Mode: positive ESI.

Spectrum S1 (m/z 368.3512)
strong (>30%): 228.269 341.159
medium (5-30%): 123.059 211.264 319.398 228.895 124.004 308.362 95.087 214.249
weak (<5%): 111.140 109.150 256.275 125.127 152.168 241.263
Tentative composition C23H46NO2+. Some main peaks are unassigned, so the spectrum may be mixed. RT 27.5 min.

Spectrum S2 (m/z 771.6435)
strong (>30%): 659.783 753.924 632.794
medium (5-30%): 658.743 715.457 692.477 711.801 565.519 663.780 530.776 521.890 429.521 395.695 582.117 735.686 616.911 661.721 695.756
Tentative composition C44H87N2O8+. Some main peaks are unassigned, so the spectrum may be mixed. RT 27.6 min.

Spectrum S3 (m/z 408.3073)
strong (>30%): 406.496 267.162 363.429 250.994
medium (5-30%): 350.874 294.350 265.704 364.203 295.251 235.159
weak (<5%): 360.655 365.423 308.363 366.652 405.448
Tentative composition C24H42NO4+. A better scan would help confirm this. Some main peaks are unassigned, so the spectrum may be mixed. RT 27.6 min.

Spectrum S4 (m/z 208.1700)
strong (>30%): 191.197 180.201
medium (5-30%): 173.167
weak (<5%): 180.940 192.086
The ion is C13H22NO+. A better scan would help confirm this. Some main peaks are unassigned, so the spectrum may be mixed. RT 27.7 min.

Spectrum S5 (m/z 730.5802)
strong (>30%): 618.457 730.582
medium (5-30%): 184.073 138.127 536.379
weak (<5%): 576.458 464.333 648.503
Candidate ion formulas, none certain: C41H80NO9+, score 0.56. Top candidate: [M+H]+ of C41H79NO9. Assuming C41H80NO9+: main product ions: 618.457 C33H64NO9+, 536.379 C27H54NO9+, 138.127 C9H16N+. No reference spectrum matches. RT 27.7 min.

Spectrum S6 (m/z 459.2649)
strong (>30%): 403.202 [C23H32O4P+ (C4H8 lost)]
medium (5-30%): 347.140 [C19H24O4P+] 309.278 459.264 [C27H40O4P+ (precursor)]
weak (<5%): 291.077
Tentative composition C27H40O4P+. (p = 0.54). RT 27.9 min.

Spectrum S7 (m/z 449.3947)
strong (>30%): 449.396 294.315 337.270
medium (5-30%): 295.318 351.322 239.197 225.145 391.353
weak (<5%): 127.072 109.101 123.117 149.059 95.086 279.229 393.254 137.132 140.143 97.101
Small ions: 140.143 C9H18N+, 137.132 C10H17+, 123.117 C9H15+, 109.101 C8H13+, 95.086 C7H11+. Formula: undetermined. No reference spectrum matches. RT 27.9 min.

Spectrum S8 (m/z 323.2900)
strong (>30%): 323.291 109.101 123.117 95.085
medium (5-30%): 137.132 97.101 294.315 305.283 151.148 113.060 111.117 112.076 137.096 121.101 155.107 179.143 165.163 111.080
Small ions: 123.117 C9H15+, 121.101 C9H13+, 111.117 C8H15+, 109.101 C8H13+, 97.101 C7H13+, 95.085 C7H11+. Formula: undetermined. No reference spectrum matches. RT 28.0 min.

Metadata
Organism or sample type: Homo sapiens
Acquired on: LTQ Orbitrap Velos
Method: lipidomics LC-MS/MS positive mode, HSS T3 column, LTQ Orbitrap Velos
Material: primary human airway epithelial cells
Treatment: mock infection
Time: 0 h
Study: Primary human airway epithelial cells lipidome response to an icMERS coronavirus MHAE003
